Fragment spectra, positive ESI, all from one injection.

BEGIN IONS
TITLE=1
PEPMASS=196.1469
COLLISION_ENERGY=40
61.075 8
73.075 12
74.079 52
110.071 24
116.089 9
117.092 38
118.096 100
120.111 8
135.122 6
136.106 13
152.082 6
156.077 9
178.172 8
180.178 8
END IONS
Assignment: No confident match or formula. Observed at 90 s.

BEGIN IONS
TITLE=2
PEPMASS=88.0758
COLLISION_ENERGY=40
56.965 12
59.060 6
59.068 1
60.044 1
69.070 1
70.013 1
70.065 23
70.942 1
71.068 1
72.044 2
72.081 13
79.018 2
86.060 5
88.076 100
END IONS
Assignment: Ion C4H10NO+, likely [M+H]+ of C4H9NO; structure open. Observed at 87 s.

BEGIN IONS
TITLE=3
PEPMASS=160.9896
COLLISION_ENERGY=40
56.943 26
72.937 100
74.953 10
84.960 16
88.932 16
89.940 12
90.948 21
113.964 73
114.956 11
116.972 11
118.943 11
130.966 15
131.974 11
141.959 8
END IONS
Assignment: Likely inorganic or metal-containing ion. Estimated probability 0.80. The spectrum may be mixed. Observed at 92 s.

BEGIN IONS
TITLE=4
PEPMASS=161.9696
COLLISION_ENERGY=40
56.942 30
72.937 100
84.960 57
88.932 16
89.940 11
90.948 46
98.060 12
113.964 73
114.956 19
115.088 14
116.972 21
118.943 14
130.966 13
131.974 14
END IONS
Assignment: Likely inorganic or metal-containing ion. Estimated probability 0.80. The spectrum may be mixed. Observed at 92 s.

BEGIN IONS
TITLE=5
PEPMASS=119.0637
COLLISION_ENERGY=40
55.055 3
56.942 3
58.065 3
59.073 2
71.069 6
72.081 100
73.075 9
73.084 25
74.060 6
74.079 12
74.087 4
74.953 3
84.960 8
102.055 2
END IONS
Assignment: Small ions: 72.081 C4H10N+. The spectrum may be mixed. Observed at 88 s.

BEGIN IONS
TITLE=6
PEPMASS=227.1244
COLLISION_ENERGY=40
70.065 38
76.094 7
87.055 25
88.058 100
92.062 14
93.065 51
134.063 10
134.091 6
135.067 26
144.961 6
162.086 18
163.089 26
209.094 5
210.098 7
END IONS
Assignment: Small ions: 135.067 C6H7N4+. Observed at 86 s.

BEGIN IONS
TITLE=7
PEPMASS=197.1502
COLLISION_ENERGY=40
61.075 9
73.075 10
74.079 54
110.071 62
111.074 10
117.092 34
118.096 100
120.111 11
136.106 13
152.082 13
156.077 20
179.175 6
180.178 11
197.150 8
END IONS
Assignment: Small ions: 110.071 C5H8N3+. Possible markers: 110.071 (histidine immonium). Observed at 89 s.

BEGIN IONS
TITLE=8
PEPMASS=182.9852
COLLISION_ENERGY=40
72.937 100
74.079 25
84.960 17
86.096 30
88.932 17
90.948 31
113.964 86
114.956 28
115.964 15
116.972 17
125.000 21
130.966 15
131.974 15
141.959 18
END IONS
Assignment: Likely inorganic or metal-containing ion. Estimated probability 0.65. Observed at 90 s.

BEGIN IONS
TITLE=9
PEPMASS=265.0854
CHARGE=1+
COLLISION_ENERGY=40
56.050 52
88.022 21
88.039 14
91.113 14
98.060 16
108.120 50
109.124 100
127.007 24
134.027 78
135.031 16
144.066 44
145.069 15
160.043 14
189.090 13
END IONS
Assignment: Small ions: 144.066 C6H10NO3+, 98.060 C5H8NO+, 88.039 C3H6NO2+, 56.050 C3H6N+. Observed at 86 s.

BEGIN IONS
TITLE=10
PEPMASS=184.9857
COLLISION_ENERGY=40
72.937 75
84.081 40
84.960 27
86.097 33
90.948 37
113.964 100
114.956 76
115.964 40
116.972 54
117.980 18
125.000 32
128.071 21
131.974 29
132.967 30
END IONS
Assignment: Likely inorganic or metal-containing ion. Estimated probability 0.80. Observed at 91 s.

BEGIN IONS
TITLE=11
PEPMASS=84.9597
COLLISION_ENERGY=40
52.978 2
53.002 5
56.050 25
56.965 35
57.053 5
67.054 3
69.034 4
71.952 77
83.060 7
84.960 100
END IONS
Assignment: Mass differences fit CO to 56.965. The spectrum may be mixed. Observed at 89 s.

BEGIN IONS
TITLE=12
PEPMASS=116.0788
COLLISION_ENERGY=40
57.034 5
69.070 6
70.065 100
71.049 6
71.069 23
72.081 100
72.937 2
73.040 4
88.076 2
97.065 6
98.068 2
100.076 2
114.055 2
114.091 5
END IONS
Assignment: Not annotated. The spectrum may be mixed. Observed at 87 s.

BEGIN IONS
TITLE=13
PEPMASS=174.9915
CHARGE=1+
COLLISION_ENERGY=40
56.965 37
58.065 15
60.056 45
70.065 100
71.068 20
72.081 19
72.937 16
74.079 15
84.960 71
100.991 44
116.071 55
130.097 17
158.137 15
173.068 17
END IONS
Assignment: Probably not a sample metabolite as such: calcium adduct ion, CaC4H7O5+. Estimated probability 0.59. Observed at 93 s.

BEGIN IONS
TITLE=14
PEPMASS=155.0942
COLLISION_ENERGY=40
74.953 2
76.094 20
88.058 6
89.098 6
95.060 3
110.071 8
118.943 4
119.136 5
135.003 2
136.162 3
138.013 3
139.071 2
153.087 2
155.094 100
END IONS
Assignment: Small ions: 110.071 C5H8N3+, 95.060 C5H7N2+. Possible markers: 110.071 (histidine immonium). Observed at 93 s.

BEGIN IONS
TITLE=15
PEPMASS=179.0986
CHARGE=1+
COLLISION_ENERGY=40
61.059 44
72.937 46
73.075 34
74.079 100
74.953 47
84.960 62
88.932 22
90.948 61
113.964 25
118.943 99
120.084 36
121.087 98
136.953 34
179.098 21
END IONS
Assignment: Not annotated. Observed at 87 s.

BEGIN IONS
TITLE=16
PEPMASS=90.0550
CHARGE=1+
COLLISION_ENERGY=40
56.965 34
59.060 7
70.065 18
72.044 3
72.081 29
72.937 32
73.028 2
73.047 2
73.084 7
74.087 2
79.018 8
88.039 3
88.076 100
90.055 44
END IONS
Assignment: Unassigned. Observed at 88 s.

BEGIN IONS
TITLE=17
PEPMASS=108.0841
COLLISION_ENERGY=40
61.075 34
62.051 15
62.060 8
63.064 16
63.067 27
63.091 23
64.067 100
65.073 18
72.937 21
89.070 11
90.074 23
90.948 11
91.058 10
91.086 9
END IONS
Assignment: No annotation. The spectrum may be mixed. Observed at 90 s.

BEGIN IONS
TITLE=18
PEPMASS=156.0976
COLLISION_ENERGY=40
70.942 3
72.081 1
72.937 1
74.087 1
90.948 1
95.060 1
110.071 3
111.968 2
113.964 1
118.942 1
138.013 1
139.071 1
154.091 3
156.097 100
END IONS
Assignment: Mass differences fit NH3 to 139.071. Small ions: 72.081 C4H10N+. Observed at 93 s.

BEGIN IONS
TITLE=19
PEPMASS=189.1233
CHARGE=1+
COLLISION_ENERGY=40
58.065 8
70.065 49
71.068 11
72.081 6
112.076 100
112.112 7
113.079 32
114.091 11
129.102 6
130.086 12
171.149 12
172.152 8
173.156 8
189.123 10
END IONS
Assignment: Mass differences fit C2H5NO2 to 114.091. Small ions: 130.086 C6H12NO2+, 129.102 C6H13N2O+, 114.091 C6H12NO+, 112.112 C7H14N+, 112.076 C6H10NO+, 72.081 C4H10N+, 70.065 C4H8N+, 58.065 C3H8N+. Possible markers: 70.065 (proline immonium). Observed at 89 s.

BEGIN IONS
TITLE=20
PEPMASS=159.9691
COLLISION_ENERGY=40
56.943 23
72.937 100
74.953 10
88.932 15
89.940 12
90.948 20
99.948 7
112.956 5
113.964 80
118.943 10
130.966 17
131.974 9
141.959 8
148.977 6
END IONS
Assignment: Likely inorganic or metal-containing ion. Estimated probability 0.80. Observed at 90 s.

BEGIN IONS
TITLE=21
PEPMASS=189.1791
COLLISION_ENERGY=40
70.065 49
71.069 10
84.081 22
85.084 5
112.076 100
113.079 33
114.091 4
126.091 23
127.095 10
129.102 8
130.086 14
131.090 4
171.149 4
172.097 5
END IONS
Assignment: Not annotated. The spectrum may be mixed. Observed at 91 s.

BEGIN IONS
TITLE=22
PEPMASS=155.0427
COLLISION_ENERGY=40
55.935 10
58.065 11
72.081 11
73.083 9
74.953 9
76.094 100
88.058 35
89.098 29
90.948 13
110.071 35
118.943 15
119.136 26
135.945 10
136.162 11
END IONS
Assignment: Small ions: 58.065 C3H8N+. Observed at 88 s.

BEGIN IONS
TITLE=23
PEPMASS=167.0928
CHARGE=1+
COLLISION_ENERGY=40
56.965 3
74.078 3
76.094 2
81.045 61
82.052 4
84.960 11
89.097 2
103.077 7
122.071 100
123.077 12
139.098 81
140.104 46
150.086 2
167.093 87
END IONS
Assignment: Mass differences fit CO to 139.098, CH3NO to 122.071. Small ions: 139.098 C6H11N4+, 122.071 C6H8N3+, 81.045 C4H5N2+. Observed at 91 s.

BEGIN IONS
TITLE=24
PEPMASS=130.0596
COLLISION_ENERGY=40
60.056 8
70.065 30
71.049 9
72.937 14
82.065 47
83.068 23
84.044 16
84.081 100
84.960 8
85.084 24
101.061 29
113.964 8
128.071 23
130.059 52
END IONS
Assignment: Small ions: 84.044 C4H6NO+. Possible markers: 84.044 (glutamate or glutamine fragment). The spectrum may be mixed. Observed at 89 s.

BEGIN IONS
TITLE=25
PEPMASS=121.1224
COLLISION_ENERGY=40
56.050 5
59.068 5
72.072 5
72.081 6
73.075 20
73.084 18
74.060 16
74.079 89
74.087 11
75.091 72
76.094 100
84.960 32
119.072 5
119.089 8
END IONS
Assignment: Unassigned. The spectrum may be mixed. Observed at 91 s.

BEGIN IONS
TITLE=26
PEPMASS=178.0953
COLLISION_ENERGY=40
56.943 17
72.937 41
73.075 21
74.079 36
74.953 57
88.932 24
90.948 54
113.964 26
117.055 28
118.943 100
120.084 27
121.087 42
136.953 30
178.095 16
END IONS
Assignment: Small ions: 117.055 C5H9O3+. Observed at 87 s.

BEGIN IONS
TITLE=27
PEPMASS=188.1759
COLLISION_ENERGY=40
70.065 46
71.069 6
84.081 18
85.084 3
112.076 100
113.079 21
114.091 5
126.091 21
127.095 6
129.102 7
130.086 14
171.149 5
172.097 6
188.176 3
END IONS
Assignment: Small ions: 129.102 C6H13N2O+, 114.091 C6H12NO+, 84.081 C5H10N+, 70.065 C4H8N+. Possible markers: 84.081 (lysine or pipecolate immonium), 70.065 (proline immonium). Observed at 91 s.

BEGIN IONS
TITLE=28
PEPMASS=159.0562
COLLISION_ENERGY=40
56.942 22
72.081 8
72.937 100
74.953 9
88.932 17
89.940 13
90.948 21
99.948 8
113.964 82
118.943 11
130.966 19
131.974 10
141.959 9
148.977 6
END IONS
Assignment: Unknown. Observed at 88 s.

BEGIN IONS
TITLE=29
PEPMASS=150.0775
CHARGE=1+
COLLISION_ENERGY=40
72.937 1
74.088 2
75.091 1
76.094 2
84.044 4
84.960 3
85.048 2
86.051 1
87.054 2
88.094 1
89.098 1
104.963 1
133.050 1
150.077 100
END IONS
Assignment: Mass differences fit NH3 to 133.050. Small ions: 133.050 C6H5N4+, 84.044 C4H6NO+. Possible markers: 84.044 (glutamate or glutamine fragment). Observed at 93 s.

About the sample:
Sample origin: Caenorhabditis elegans
Run details: treatment: heat shock; method: positive mode; extract: Unfractionated
Dataset: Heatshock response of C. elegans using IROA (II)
